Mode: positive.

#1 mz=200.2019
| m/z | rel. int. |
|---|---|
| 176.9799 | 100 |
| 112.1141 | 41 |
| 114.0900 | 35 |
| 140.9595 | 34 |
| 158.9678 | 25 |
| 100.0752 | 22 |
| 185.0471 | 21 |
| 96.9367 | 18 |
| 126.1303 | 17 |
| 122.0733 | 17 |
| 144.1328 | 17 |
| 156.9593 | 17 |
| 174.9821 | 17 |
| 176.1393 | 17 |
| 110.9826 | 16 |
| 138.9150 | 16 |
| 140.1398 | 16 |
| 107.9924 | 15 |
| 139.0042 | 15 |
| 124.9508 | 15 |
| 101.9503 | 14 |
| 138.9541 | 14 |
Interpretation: Best ion formula, uncertain: C12H26NO+. A better scan would help confirm this. Much of the strong signal is not assigned to this ion. Elutes at 5.5 min.

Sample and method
Source: Acropora yongei
Acquired on: maXis
Method: C18 UPLC, positive ESI, maXis Q-TOF
Material: coral tissue extract
Extract: 70% methanol
Project: Coral response to environmental and endogenous stimuli
Keywords: coral, bleaching, growth, ontogeny
